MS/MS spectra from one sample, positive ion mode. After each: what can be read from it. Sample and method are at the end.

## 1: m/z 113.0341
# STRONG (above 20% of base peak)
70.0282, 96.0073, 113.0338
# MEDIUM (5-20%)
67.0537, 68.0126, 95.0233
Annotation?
[M+H]+ of C4H4N2O2; best candidate, uncertain: Uracil, O=c1cc[nH]c(=O)[nH]1. Class: Diazines. RT = 2.3 min.
Chance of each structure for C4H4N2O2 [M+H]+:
  Uracil, O=c1cc[nH]c(=O)[nH]1 61%
  not listed 39%
Assigned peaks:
  113.0338 precursor
  96.0073 C4H2NO2+ (NH3 lost)
  95.0233 C4H3N2O+ (H2O lost)
  70.0282 C3H4NO+ (HNCO lost)
  68.0126 C3H2NO+ (CH3NO lost)

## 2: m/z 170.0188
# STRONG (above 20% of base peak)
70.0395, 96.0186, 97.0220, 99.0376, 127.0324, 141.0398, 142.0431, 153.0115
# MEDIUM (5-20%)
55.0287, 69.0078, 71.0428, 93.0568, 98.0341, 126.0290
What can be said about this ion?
Tentative composition C5H4N3O4+. Another ion of the same compound would help confirm this. Much of the strong signal is not assigned to this ion. RT = 2.3 min

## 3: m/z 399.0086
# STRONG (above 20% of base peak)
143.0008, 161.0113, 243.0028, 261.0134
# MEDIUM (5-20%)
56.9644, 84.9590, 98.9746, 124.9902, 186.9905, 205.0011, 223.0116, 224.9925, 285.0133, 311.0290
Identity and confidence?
Formula candidates: C9H13N4O10P2+, score 0.61. If right, neutral C9H12N4O10P2, [M+H]+. If C9H13N4O10P2+: assigned ions: 311.0290 C7H13N4O6P2+, 285.0133 C5H11N4O6P2+, 186.9905 C3H9O5P2+, 143.0008 C2H9O3P2+. RT = 2.3 min

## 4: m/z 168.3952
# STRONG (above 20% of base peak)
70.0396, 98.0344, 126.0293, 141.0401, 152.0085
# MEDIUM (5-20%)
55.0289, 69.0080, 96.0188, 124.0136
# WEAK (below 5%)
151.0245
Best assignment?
No confident match or formula. RT = 2.3 min

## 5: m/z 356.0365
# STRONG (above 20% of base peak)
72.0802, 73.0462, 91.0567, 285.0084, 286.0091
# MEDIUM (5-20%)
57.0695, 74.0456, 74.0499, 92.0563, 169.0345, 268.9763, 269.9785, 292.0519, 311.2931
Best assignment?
Low-mass fragments fit 72.0802 C4H10N+, 57.0695 C4H9+. RT = 2.3 min

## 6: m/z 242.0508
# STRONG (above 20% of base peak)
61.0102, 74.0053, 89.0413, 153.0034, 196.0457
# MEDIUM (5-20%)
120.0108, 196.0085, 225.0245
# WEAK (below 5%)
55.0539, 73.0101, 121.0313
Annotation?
Tentatively 2-amino-3-(2-ethylsulfonylethylsulfanyl)propanoic acid, CCS(=O)(=O)CCSCC(N)C(=O)O or a related isomer (C7H15NO4S2, [M+H]+). Class: Carboxylic acids and derivatives. RT = 2.3 min.
Chance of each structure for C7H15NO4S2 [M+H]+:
  2-amino-3-(2-ethylsulfonylethylsulfanyl)propanoic acid, CCS(=O)(=O)CCSCC(N)C(=O)O 41%
  not listed 59%
Assigned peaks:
  196.0085 C5H10NO3S2+ (C2H6O lost)
  153.0034 C4H9O2S2+ (C3H7NO2 lost)
  121.0313 C4H9O2S+ (C3H7NO2S lost)
  120.0108 C3H6NO2S+ (C4H10O2S lost)
  89.0413 C4H9S+ (C3H7NO4S lost)
  74.0053 C2H4NS+ (C5H12O4S lost)
  73.0101 C3H5S+ (C4H11NO4S lost)
  61.0102 C2H5S+ (C5H11NO4S lost)

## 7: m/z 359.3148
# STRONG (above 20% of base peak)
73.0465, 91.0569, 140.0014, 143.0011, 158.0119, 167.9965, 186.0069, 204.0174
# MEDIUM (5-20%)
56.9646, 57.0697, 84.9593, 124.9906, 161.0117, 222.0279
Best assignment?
Ion formula C21H43O4+; adduct and structure open. A better scan would help confirm this. Much of the strong signal is not assigned to this ion. RT = 2.3 min

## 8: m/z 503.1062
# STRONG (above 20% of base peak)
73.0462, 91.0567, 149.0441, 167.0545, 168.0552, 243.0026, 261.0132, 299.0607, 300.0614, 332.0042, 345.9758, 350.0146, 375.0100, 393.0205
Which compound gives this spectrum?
Likely siloxane background ion. A better scan would help confirm this. RT = 2.3 min

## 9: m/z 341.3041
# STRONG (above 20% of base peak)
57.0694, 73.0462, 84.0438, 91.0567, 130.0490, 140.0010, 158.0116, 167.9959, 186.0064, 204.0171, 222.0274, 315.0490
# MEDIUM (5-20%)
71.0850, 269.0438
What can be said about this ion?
Ion formula C21H41O3+; adduct and structure open. A better scan would help confirm this. Much of the strong signal is not assigned to this ion. RT = 2.3 min

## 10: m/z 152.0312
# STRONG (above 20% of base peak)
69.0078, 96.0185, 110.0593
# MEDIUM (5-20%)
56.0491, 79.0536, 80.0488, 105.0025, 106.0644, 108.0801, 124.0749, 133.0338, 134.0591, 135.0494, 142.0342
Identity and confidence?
Ion formula C5H7NNaO3+; adduct and structure open. Another ion of the same compound would help confirm this. RT = 2.3 min

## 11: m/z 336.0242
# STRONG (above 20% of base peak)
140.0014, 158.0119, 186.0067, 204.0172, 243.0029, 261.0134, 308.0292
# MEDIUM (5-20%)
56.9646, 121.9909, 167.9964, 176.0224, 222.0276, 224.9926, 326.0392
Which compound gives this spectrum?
Mass differences fit CO to 308.0292. RT = 2.3 min

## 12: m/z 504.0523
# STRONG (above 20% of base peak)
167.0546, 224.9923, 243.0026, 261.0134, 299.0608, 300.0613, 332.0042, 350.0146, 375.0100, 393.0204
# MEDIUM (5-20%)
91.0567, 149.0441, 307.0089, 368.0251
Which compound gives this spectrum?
Likely siloxane background ion. A better scan would help confirm this. RT = 2.3 min

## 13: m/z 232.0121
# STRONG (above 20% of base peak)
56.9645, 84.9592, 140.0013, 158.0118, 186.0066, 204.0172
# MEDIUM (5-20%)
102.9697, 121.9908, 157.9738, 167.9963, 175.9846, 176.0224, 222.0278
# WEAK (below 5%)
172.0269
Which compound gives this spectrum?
Probably not a sample metabolite as such: calcium adduct ion, CaC6H10NO6+. RT = 2.3 min

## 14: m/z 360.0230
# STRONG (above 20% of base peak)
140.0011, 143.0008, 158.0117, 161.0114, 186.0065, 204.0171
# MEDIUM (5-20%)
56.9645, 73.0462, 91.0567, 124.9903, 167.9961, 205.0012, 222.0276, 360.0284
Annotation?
Probably not a sample metabolite as such: calcium adduct ion, CaC11H14NO10+. RT = 2.3 min

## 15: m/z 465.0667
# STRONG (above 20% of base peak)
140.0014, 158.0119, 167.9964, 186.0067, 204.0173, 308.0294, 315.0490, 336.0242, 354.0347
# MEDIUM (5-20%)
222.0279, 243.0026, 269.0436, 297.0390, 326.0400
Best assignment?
Mass differences fit C5H7NO3 to 336.0242. RT = 2.3 min

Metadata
Organism: Homo sapiens
Acquired on: Orbitrap Fusion Lumos
This injection: material: plasma (NIST RM 8231 suite); extract: cold ethanol protein precipitation; method: C18 HSS T3, positive mode; group: suite 3 material C
Title: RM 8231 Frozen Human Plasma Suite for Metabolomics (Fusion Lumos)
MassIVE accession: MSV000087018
